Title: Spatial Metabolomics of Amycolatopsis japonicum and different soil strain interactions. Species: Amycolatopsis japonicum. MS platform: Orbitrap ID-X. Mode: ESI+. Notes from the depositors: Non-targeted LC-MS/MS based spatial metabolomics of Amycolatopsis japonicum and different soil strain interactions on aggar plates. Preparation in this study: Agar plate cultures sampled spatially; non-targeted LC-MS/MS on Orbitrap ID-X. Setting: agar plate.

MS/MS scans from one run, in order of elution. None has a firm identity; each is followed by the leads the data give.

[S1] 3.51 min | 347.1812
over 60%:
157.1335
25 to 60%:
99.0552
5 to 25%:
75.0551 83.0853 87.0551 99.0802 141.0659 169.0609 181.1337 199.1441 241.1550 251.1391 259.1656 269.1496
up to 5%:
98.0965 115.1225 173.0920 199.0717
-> Ion formula probably C15H27N2O7+. Confidence 0.66.

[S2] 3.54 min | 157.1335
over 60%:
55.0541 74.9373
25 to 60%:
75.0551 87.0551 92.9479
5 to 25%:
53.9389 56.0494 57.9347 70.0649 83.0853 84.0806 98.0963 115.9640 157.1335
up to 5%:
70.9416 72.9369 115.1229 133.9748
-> Ion C8H17N2O+, likely [M+H]+ of C8H16N2O; structure open. Confidence 0.82.

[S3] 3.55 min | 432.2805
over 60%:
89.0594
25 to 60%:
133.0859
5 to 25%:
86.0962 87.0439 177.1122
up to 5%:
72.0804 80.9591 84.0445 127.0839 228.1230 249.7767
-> Assigned ions: 133.0859 C6H13O3+, 89.0594 C4H9O2+. [M+NH4]+ of C18H38O10, probably Nonaethylene glycol, OCCOCCOCCOCCOCCOCCOCCOCCOCCO. Likely class: Organooxygen compounds. Confidence 0.86.
Structure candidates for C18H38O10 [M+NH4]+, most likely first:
  86% Nonaethylene glycol, OCCOCCOCCOCCOCCOCCOCCOCCOCCO
  14% not listed

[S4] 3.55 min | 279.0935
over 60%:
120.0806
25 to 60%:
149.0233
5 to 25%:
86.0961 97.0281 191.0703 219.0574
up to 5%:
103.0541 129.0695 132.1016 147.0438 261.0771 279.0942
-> By mass alone: 120.0806 C8H10N+, 97.0281 C5H5O2+, 86.0961 C5H12N+. Tentative formulas, best first: C8H15N4O7+, score 0.42.

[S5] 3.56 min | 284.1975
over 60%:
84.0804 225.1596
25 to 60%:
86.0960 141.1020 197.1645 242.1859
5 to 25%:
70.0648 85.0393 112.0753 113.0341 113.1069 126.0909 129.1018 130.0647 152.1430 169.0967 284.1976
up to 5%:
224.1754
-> Neutral losses: C2H2O to 242.1859. Ion C14H26N3O3+, likely [M+H]+ of C14H25N3O3; structure open. Confidence 0.76.
Structure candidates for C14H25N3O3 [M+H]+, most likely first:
  15% CC(=O)NCCCCC1NC(=O)C(CC(C)C)NC1=O (in silico)
  85% not listed

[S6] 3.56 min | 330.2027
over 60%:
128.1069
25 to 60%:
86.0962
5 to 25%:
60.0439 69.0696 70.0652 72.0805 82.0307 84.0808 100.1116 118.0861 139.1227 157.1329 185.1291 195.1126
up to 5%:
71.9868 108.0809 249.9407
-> Fragments: 139.1227 C8H15N2+, 128.1069 C7H14NO+, 86.0962 C5H12N+, 72.0805 C4H10N+. Ion C15H28N3O5+, likely [M+H]+ of C15H27N3O5; structure open. Confidence 0.86.

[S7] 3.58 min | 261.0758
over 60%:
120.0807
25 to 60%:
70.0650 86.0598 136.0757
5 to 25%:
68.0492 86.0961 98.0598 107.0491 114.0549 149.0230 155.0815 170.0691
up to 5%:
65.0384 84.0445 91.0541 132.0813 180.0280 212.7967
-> By mass alone: 155.0815 C7H11N2O2+, 114.0549 C5H8NO2+, 107.0491 C7H7O+, 98.0598 C5H8NO+, 86.0961 C5H12N+, 86.0598 C4H8NO+, 70.0650 C4H8N+, 68.0492 C4H6N+.

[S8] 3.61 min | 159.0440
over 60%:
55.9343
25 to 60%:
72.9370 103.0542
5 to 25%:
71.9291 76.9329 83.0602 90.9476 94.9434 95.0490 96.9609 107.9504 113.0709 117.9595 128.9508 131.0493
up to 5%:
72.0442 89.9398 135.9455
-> Neutral losses: CO to 131.0493. Ion C10H7O2+, likely [M+H]+ of C10H6O2; structure open. Much of the strong signal is not assigned to this ion.

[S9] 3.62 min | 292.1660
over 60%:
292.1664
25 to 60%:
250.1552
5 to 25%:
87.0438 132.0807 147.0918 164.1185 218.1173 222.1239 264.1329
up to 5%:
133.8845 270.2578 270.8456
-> Neutral losses: C2H2O to 250.1552. Ion formula probably C15H22N3O3+. Confidence 0.61.

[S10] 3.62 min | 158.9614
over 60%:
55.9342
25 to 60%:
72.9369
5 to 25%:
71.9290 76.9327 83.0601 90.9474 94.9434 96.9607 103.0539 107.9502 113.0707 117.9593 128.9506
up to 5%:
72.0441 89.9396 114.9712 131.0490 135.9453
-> Reads as inorganic or metal-containing ion. Confidence 0.80.

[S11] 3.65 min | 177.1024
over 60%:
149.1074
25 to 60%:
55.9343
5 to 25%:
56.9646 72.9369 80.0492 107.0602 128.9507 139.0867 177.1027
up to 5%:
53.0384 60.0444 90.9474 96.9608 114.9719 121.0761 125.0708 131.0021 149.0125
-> Neutral losses: CO to 149.1074. Ion formula probably C10H13N2O+. Confidence 0.73.

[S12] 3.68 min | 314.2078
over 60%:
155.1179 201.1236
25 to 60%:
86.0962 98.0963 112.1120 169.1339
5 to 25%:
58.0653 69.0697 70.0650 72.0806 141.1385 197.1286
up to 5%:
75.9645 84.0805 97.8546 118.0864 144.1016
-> Peaks explained: 201.1236 C9H17N2O3+, 155.1179 C8H15N2O+, 86.0962 C5H12N+. Ion C15H28N3O4+, likely [M+H]+ of C15H27N3O4; structure open. Likely class: Carboxylic acids and derivatives. Confidence 0.77.

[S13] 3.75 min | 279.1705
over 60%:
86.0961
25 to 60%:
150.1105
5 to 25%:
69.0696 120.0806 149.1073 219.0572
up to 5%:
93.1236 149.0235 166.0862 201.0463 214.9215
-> [M+H]+ of C15H22N2O3; a weak lead is H-Ile-Phe, CCC(C)C(N)C(=O)NC(Cc1ccccc1)C(=O)O or something close to it. Likely class: Carboxylic acids and derivatives. Confidence 0.66.
Structure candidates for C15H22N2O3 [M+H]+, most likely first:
  37% H-Ile-Phe, CCC(C)C(N)C(=O)NC(Cc1ccccc1)C(=O)O
  63% not listed

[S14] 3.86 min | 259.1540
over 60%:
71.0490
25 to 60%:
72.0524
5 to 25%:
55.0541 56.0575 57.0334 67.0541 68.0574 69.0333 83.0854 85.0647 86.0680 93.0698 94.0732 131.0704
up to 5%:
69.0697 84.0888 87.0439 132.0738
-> Fragment formulas: 93.0698 C7H9+, 85.0647 C5H9O+, 71.0490 C4H7O+, 67.0541 C5H7+, 57.0334 C3H5O+, 55.0541 C4H7+. Ion C13H23O5+, likely [M+H]+ of C13H22O5; structure open. Confidence 0.79.

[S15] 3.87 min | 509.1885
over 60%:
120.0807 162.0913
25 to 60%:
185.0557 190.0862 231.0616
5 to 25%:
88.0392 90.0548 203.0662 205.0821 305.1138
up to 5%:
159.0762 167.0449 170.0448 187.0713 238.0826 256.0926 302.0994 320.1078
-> By mass alone: 120.0807 C8H10N+, 90.0548 C3H8NO2+, 88.0392 C3H6NO2+. Tentative formulas, best first: C22H29N4O10+, score 0.13.

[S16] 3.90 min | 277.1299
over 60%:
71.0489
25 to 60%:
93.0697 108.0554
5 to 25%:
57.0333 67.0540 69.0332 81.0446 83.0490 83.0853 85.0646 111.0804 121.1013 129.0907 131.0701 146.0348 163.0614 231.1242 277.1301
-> Ion C13H17N4O3+, likely [M+H]+ of C13H16N4O3; structure open. This scan alone may not settle the call. Confidence 0.88.

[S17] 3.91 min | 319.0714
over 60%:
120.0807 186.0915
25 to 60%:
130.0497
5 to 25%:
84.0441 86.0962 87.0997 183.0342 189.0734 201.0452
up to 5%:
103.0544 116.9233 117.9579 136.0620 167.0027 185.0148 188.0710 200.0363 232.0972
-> By mass alone: 130.0497 C5H8NO3+, 86.0962 C5H12N+, 84.0441 C4H6NO+.

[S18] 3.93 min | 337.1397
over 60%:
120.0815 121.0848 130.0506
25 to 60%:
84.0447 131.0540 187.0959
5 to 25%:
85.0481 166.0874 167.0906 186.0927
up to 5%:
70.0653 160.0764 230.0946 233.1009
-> Ion formula probably C16H21N2O6+. Another ion of the same compound would help confirm this. Confidence 0.60.

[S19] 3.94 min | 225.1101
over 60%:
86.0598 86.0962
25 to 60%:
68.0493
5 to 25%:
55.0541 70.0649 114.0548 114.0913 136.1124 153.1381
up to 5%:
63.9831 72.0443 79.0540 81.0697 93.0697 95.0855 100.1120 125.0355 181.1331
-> By mass alone: 114.0913 C6H12NO+, 86.0962 C5H12N+, 86.0598 C4H8NO+, 70.0649 C4H8N+, 68.0493 C4H6N+, 55.0541 C4H7+.

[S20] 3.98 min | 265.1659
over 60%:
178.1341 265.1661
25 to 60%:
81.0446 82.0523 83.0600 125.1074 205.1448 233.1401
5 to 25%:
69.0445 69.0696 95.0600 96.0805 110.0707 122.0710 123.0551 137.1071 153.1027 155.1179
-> Neutral losses: CH4O to 233.1401, C2H4O2 to 205.1448. By mass alone: 137.1071 C8H13N2+, 125.1074 C7H13N2+, 123.0551 C6H7N2O+, 95.0600 C5H7N2+, 83.0600 C4H7N2+, 81.0446 C4H5N2+, 69.0696 C5H9+, 69.0445 C3H5N2+. Tentative formulas, best first: C13H21N4O2+, score 0.53.

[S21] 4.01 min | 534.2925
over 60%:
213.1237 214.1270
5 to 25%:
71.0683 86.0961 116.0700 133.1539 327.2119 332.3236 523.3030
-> Ion C26H40N5O7+, likely [M+H]+ of C26H39N5O7; structure open. This scan alone may not settle the call. Confidence 0.85.

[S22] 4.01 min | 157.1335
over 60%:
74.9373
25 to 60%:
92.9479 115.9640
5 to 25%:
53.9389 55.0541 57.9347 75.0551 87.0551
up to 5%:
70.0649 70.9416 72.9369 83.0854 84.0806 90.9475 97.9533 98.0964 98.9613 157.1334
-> Ion formula C8H17N2O+; adduct and structure open. Another ion of the same compound would help confirm this. Much of the strong signal is not assigned to this ion.

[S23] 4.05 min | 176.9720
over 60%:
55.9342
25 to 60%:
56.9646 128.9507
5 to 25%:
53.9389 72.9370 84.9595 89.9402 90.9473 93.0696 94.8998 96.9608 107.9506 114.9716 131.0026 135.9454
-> Reads as inorganic or metal-containing ion. Confidence 0.80.

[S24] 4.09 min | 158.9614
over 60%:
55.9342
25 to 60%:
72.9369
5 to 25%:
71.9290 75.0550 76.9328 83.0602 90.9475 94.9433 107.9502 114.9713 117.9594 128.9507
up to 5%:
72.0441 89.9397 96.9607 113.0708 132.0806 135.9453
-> Reads as inorganic or metal-containing ion. Confidence 0.80.

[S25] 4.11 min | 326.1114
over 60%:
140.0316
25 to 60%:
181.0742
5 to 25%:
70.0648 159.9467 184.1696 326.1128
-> Ion C15H17N3NaO4+, likely [M+Na]+ of C15H17N3O4; structure open. Likely class: Carboxylic acids and derivatives. Another ion of the same compound would help confirm this. Confidence 0.90.
